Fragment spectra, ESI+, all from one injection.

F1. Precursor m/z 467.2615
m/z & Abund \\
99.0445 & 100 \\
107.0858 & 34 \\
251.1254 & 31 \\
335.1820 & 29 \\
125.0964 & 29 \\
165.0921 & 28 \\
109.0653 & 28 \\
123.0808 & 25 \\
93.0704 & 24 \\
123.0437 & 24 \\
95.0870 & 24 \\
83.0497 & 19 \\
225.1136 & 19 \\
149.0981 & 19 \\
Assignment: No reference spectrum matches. Formula: undetermined. Fragments with one fitting formula: 109.0653 C7H9O+, 107.0858 C8H11+, 99.0445 C5H7O2+, 93.0704 C7H9+, 83.0497 C5H7O+. RT = 4.0 min

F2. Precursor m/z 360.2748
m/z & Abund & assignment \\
251.1640 & 100 &  \\
233.1537 & 43 &  \\
99.0445 & 43 & C5H7O2+ \\
169.1222 & 40 & C10H17O2+ \\
125.0963 & 37 &  \\
167.0702 & 37 & C9H11O3+ \\
123.0806 & 32 &  \\
133.1013 & 32 & C10H13+ \\
151.1118 & 31 & C10H15O+ \\
93.0703 & 26 & C7H9+ \\
107.0859 & 25 & C8H11+ \\
95.0860 & 24 & C7H11+ \\
175.1143 & 24 &  \\
109.0652 & 24 & C7H9O+ \\
Assignment: Ion formula probably C19H38NO5+. Another ion of the same compound would help confirm this. Confidence 0.53. RT = 3.8 min

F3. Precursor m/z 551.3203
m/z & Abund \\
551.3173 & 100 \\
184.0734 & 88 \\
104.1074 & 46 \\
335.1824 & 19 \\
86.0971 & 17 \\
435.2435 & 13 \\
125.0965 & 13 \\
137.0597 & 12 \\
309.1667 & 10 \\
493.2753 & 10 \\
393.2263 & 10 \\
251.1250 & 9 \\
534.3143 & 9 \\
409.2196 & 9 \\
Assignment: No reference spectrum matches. Formula: undetermined. Fragments with one fitting formula: 104.1074 C5H14NO+, 86.0971 C5H12N+. Possible markers: 104.1074 (choline). RT = 4.0 min

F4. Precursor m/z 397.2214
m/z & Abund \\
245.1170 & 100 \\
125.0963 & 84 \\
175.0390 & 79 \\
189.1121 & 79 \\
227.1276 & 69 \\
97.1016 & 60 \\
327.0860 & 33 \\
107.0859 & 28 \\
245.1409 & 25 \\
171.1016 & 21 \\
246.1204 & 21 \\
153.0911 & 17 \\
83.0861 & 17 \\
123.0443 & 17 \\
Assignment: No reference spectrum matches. Formula: undetermined. Fragments with one fitting formula: 123.0443 C7H7O2+, 107.0859 C8H11+, 97.1016 C7H13+, 83.0861 C6H11+. RT = 4.0 min

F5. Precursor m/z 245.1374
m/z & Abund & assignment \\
226.1800 & 100 &  \\
125.0962 & 85 &  \\
97.1016 & 71 & C7H13+ \\
189.1120 & 63 & C9H17O4+ \\
245.1377 & 55 & precursor \\
124.0871 & 45 &  \\
227.1833 & 36 &  \\
180.1746 & 31 &  \\
83.0861 & 27 & C6H11+ \\
107.0859 & 26 & C8H11+ \\
163.1481 & 18 &  \\
81.0705 & 17 & C6H9+ \\
171.1019 & 15 & C9H15O3+ \\
95.0860 & 14 & C7H11+ \\
Assignment: Ion formula probably C12H21O5+. Confidence 0.67. RT = 3.8 min

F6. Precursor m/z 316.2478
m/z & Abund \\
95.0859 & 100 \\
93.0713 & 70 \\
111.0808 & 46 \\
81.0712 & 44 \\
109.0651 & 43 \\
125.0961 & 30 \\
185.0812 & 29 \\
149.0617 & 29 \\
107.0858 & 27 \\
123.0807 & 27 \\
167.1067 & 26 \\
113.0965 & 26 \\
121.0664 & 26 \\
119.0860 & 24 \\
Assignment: Ion C17H34NO4+, likely [M+NH4]+ of C17H30O4; structure open. RT = 4.0 min

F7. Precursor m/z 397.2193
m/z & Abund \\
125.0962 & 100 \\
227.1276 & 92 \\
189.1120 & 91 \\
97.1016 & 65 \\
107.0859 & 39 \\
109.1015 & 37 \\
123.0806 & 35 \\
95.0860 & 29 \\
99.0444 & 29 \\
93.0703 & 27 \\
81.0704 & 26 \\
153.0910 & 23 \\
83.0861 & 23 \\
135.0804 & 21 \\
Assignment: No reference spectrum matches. Formula candidates: C19H34NaO7+ 0.18. Fragments with one fitting formula: 109.1015 C8H13+, 107.0859 C8H11+, 99.0444 C5H7O2+, 97.1016 C7H13+, 95.0860 C7H11+, 93.0703 C7H9+, 83.0861 C6H11+, 81.0704 C6H9+. RT = 4.1 min

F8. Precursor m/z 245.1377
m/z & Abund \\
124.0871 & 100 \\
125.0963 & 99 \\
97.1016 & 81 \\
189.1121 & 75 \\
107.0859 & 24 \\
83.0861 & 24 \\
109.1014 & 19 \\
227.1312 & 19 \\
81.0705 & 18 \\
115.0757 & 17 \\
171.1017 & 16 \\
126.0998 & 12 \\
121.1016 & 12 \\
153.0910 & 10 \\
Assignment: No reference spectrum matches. Formula: undetermined. Mass differences fit C6H10O5 to 83.0861. Fragments with one fitting formula: 124.0871 C6H10N3+, 115.0757 C6H11O2+, 109.1014 C8H13+, 107.0859 C8H11+, 97.1016 C7H13+, 83.0861 C6H11+, 81.0705 C6H9+. RT = 4.1 min

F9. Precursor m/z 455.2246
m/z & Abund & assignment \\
455.2248 & 100 & precursor \\
211.0940 & 20 & C9H16NaO4+ \\
267.1201 & 16 & C12H20NaO5+ \\
125.0962 & 5 &  \\
189.1120 & 5 & C9H17O4+ \\
245.1380 & 5 & C12H21O5+ \\
268.1234 & 3 &  \\
97.1016 & 3 & C7H13+ \\
212.0973 & 2 &  \\
83.0861 & 1 & C6H11+ \\
171.1018 & 1 & C9H15O3+ \\
107.0858 & 1 & C8H11+ \\
246.1422 & 1 &  \\
119.0857 & 1 & C9H11+ \\
Assignment: Ion formula probably C21H36NaO9+. RT = 4.0 min

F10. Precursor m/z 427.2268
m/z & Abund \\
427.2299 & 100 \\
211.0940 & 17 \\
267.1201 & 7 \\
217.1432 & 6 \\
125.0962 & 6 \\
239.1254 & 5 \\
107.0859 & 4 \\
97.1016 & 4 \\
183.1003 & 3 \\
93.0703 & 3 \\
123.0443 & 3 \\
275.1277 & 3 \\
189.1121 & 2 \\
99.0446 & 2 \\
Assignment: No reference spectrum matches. Formula: undetermined. Fragments with one fitting formula: 123.0443 C7H7O2+, 107.0859 C8H11+, 99.0446 C5H7O2+, 97.1016 C7H13+, 93.0703 C7H9+. RT = 3.8 min

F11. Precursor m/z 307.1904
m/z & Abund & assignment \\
248.1643 & 100 &  \\
99.0445 & 60 & C5H7O2+ \\
307.1938 & 34 & precursor \\
291.2001 & 28 &  \\
123.0806 & 23 &  \\
148.0756 & 23 &  \\
99.0809 & 22 & C6H11O+ \\
95.0860 & 20 & C7H11+ \\
107.0858 & 19 & C8H11+ \\
93.0703 & 17 & C7H9+ \\
81.0705 & 17 & C6H9+ \\
289.1794 & 16 & C18H25O3+ \\
95.0495 & 16 & C6H7O+ \\
109.0651 & 16 & C7H9O+ \\
Assignment: Ion formula probably C18H27O4+. Confidence 0.52. RT = 3.9 min

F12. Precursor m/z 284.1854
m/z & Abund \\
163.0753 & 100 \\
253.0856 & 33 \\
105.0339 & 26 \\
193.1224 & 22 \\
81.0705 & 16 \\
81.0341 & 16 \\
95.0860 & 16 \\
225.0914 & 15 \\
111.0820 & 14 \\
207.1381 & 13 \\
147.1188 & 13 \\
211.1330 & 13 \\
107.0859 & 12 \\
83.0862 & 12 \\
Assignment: Ion formula probably C15H26NO4+. RT = 3.8 min

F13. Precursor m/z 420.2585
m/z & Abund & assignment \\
227.1275 & 100 & C12H19O4+ \\
385.2219 & 92 & C20H33O7+ \\
95.0860 & 67 & C7H11+ \\
245.1380 & 59 & C12H21O5+ \\
215.1275 & 55 & C11H19O4+ \\
189.1121 & 53 & C9H17O4+ \\
125.0962 & 52 &  \\
213.1118 & 34 & C11H17O4+ \\
97.1016 & 32 & C7H13+ \\
386.2257 & 28 &  \\
231.1223 & 26 & C11H19O5+ \\
229.1434 & 24 & C12H21O4+ \\
83.0861 & 23 & C6H11+ \\
109.1014 & 21 & C8H13+ \\
Assignment: Ion formula probably C20H38NO8+. RT = 4.1 min

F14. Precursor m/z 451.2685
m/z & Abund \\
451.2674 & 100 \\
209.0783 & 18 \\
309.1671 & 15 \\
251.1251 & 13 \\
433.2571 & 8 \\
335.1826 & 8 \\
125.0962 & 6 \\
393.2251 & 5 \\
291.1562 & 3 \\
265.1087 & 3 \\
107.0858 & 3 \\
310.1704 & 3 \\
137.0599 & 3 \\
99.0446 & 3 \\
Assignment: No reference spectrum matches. Formula candidates: C23H40NaO7+ 0.24. Mass differences fit H2O to 433.2571. Fragments with one fitting formula: 107.0858 C8H11+, 99.0446 C5H7O2+. RT = 3.8 min

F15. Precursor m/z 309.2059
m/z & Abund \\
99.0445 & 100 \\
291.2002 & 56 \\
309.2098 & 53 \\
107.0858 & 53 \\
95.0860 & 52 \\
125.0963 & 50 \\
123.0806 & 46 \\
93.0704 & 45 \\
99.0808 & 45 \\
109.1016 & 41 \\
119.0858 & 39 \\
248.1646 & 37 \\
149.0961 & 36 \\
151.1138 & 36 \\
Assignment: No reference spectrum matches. Formula: undetermined. Fragments with one fitting formula: 149.0961 C10H13O+, 119.0858 C9H11+, 109.1016 C8H13+, 107.0858 C8H11+, 99.0808 C6H11O+, 99.0445 C5H7O2+, 95.0860 C7H11+, 93.0704 C7H9+. RT = 3.9 min

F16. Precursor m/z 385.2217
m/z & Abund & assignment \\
95.0860 & 100 & C7H11+ \\
385.2219 & 52 & precursor \\
125.0962 & 45 &  \\
97.1016 & 38 & C7H13+ \\
189.1121 & 35 & C9H17O4+ \\
83.0861 & 26 & C6H11+ \\
227.1275 & 23 & C12H19O4+ \\
109.1015 & 21 & C8H13+ \\
81.0705 & 18 & C6H9+ \\
107.0858 & 18 & C8H11+ \\
182.0925 & 16 &  \\
111.0807 & 14 & C7H11O+ \\
136.0869 & 13 &  \\
175.0968 & 11 & C8H15O4+ \\
Assignment: Ion formula probably C20H33O7+. Another ion of the same compound would help confirm this. Confidence 0.74. RT = 4.1 min

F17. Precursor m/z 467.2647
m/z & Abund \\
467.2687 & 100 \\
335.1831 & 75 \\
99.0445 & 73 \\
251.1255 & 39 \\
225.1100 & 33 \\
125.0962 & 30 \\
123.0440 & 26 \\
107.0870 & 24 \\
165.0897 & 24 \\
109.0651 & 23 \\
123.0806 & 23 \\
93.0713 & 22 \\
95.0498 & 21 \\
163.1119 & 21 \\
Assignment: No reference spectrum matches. Formula: undetermined. Fragments with one fitting formula: 163.1119 C11H15O+, 109.0651 C7H9O+, 99.0445 C5H7O2+, 95.0498 C6H7O+. RT = 3.9 min

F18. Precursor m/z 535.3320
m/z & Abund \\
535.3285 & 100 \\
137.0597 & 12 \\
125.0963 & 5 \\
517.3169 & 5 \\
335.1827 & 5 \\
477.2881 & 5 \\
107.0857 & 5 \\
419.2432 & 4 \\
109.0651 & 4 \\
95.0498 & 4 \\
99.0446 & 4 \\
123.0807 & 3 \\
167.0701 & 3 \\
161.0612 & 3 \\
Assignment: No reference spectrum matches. Formula: undetermined. Fragments with one fitting formula: 109.0651 C7H9O+, 107.0857 C8H11+, 99.0446 C5H7O2+, 95.0498 C6H7O+. RT = 3.8 min

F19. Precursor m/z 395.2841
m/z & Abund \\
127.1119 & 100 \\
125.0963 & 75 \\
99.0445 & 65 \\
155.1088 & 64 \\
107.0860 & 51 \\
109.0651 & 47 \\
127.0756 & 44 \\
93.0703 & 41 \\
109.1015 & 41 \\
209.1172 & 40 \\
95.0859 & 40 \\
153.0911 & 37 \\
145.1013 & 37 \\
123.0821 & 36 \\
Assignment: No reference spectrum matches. Formula: undetermined. Fragments with one fitting formula: 145.1013 C11H13+, 127.1119 C8H15O+, 127.0756 C7H11O2+, 109.1015 C8H13+, 109.0651 C7H9O+, 107.0860 C8H11+, 99.0445 C5H7O2+, 95.0859 C7H11+, 93.0703 C7H9+. RT = 3.8 min

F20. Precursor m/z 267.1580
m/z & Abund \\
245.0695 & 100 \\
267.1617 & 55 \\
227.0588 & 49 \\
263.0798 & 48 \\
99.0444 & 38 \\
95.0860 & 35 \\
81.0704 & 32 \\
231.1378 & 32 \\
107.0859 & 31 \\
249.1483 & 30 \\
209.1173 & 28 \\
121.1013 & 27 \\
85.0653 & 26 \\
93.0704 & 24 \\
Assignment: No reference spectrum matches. Formula: undetermined. Mass differences fit H2O to 249.1483, 2 H2O to 231.1378. Fragments with one fitting formula: 107.0859 C8H11+, 99.0444 C5H7O2+, 95.0860 C7H11+, 93.0704 C7H9+, 85.0653 C5H9O+, 81.0704 C6H9+. RT = 4.0 min

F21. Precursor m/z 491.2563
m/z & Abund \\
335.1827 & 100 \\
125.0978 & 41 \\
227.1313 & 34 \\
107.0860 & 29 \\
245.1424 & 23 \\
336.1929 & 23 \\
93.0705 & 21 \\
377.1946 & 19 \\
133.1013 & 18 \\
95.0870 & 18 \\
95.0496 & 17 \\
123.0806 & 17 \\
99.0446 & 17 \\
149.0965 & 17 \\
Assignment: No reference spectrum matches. Formula: undetermined. Fragments with one fitting formula: 149.0965 C10H13O+, 133.1013 C10H13+, 107.0860 C8H11+, 99.0446 C5H7O2+, 95.0496 C6H7O+, 93.0705 C7H9+. RT = 4.1 min

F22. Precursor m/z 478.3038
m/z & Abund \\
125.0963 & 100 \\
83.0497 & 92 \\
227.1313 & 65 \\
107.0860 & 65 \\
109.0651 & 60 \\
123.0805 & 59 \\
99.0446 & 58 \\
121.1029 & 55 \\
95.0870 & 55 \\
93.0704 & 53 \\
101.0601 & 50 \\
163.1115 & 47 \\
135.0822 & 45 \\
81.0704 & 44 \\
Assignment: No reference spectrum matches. Formula: undetermined. Fragments with one fitting formula: 109.0651 C7H9O+, 107.0860 C8H11+, 101.0601 C5H9O2+, 99.0446 C5H7O2+, 93.0704 C7H9+, 83.0497 C5H7O+, 81.0704 C6H9+. RT = 3.9 min

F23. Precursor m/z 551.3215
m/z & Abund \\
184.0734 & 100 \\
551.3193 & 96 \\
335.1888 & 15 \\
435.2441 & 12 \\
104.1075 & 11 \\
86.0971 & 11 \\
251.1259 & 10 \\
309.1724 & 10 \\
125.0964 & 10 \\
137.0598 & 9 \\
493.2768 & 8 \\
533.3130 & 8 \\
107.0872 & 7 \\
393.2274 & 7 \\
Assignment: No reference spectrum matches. Formula candidates: C31H43N4O5+ 0.10. Fragments with one fitting formula: 104.1075 C5H14NO+, 86.0971 C5H12N+. RT = 3.9 min

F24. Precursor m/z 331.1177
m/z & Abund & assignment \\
331.1175 & 100 & precursor \\
167.0704 & 42 & C9H11O3+ \\
137.0597 & 41 & C8H9O2+ \\
149.0617 & 18 &  \\
288.0995 & 12 & C16H16O5+• \\
211.0752 & 10 & C14H11O2+ \\
183.0832 & 10 &  \\
271.0961 & 8 & C16H15O4+ \\
99.0447 & 7 & C5H7O2+ \\
81.0713 & 7 &  \\
95.0859 & 6 & C7H11+ \\
93.0705 & 6 & C7H9+ \\
181.0674 & 6 &  \\
107.0861 & 6 & C8H11+ \\
Assignment: Ion C18H19O6+, likely [M+H]+ of C18H18O6; structure open. Confidence 0.81. RT = 3.9 min

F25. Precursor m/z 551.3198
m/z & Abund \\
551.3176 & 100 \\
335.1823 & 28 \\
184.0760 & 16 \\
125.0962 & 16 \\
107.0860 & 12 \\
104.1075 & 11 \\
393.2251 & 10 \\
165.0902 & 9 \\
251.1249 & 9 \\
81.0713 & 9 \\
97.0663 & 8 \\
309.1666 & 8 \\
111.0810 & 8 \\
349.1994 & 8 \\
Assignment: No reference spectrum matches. Formula: undetermined. Fragments with one fitting formula: 111.0810 C7H11O+, 107.0860 C8H11+, 104.1075 C5H14NO+. Possible markers: 104.1075 (choline). RT = 4.1 min

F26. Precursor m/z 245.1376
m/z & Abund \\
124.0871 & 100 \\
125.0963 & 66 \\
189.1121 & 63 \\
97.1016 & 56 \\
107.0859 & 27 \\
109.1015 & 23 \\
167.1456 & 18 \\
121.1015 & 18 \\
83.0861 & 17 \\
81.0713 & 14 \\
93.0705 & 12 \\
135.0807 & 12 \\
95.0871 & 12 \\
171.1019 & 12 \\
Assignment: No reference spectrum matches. Formula: undetermined. Mass differences fit C6H10O5 to 83.0861. Fragments with one fitting formula: 171.1019 C9H15O3+, 124.0871 C6H10N3+, 109.1015 C8H13+, 107.0859 C8H11+, 97.1016 C7H13+, 93.0705 C7H9+, 83.0861 C6H11+. RT = 3.9 min

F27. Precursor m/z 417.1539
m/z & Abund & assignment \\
167.0703 & 100 & C9H11O3+ \\
181.0496 & 48 & C9H9O4+ \\
191.0703 & 23 & C11H11O3+ \\
227.1277 & 18 & C12H19O4+ \\
173.0598 & 17 & C11H9O2+ \\
125.0963 & 17 &  \\
213.1122 & 16 & C11H17O4+ \\
401.2167 & 14 &  \\
189.1123 & 12 & C9H17O4+ \\
168.0737 & 11 &  \\
99.0445 & 10 & C5H7O2+ \\
387.1437 & 9 & C21H23O7+ \\
83.0861 & 9 & C6H11+ \\
233.0808 & 8 & C13H13O4+ \\
Assignment: Ion formula probably C22H25O8+. A better scan would help confirm this. Confidence 0.90. RT = 3.9 min

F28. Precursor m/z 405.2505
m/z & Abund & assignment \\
125.0963 & 100 &  \\
387.2384 & 83 & C20H35O7+ \\
189.1121 & 73 & C9H17O4+ \\
97.1016 & 58 & C7H13+ \\
217.1431 & 46 & C11H21O4+ \\
107.0859 & 44 & C8H11+ \\
227.1313 & 41 &  \\
245.1422 & 41 &  \\
109.1028 & 34 &  \\
137.0614 & 34 &  \\
83.0861 & 33 & C6H11+ \\
81.0705 & 33 & C6H9+ \\
93.0705 & 29 & C7H9+ \\
109.0652 & 27 & C7H9O+ \\
Assignment: Ion formula probably C20H37O8+. RT = 3.9 min

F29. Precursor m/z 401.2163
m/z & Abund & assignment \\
83.0861 & 100 & C6H11+ \\
125.0962 & 76 &  \\
401.2166 & 75 & precursor \\
97.1016 & 63 & C7H13+ \\
175.0964 & 62 & C8H15O4+ \\
189.1120 & 55 & C9H17O4+ \\
111.0807 & 49 & C7H11O+ \\
227.1276 & 35 & C12H19O4+ \\
213.1120 & 30 & C11H17O4+ \\
157.0859 & 24 & C8H13O3+ \\
107.0858 & 18 & C8H11+ \\
383.2056 & 13 & C20H31O7+ \\
171.1014 & 11 & C9H15O3+ \\
129.0911 & 10 & C7H13O2+ \\
Assignment: Ion formula probably C20H33O8+. Confidence 0.70. RT = 3.8 min

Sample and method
Listed for the study as a whole: Homo sapiens, environmental samples
MS platform: Orbitrap (Q-Exactive)
Preparation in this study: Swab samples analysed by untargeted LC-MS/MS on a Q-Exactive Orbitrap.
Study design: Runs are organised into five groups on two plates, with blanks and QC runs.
Material: swab
